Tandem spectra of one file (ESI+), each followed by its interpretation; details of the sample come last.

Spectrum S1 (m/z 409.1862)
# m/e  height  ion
70.065  150  C4H8N+
72.081  74  C4H10N+
83.024  58  C3H3N2O+
98.060  341  C5H8NO+
125.023  137  C6H5O3+
136.075  119  C8H10NO+
140.070  227  C7H10NO2+
164.070  113  C9H10NO2+
167.059  31
168.081  58  C12H10N+
182.081  847  C9H12NO3+
185.070  247  C11H9N2O+
208.075  47  C14H10NO+
209.070  102  C13H9N2O+
211.086  89  C13H11N2O+
236.094  49
251.118  999  C16H15N2O+
252.121  33
Which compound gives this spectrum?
Tentative composition C22H25N4O4+. Retention time: 9.2 min.

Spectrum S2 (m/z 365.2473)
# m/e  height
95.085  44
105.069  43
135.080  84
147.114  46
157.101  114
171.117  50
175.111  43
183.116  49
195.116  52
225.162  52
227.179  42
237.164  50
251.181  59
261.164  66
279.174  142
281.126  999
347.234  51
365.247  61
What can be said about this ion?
Tentative composition C25H33O2+. Some main peaks are unassigned, so the spectrum may be mixed. Retention time: 9.4 min.

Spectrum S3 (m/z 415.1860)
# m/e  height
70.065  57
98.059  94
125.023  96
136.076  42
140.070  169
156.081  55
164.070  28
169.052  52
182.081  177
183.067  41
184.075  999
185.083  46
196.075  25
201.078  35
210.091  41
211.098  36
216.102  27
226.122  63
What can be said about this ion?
Formula candidates: C22H27N2O6+ (97% of fragment height). If right, neutral C22H26N2O6, [M+H]+. Assuming C22H27N2O6+: fragments: 226.122 C15H16NO+, 210.091 C14H12NO+, 184.075 C12H10NO+, 182.081 C9H12NO3+, 156.081 C11H10N+, 140.070 C7H10NO2+, 136.076 C8H10NO+, 125.023 C6H5O3+, 98.059 C5H8NO+, 70.065 C4H8N+. Retention time: 9.5 min.

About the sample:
Source: Aspergillus section Flavi
MS platform: Agilent Quadrupole Time-of-Flight LC/MS
Extract: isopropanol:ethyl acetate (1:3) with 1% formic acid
Medium: Czapek yeast agar (CYA)
Time: 7 days
Material: agar culture plugs
Project: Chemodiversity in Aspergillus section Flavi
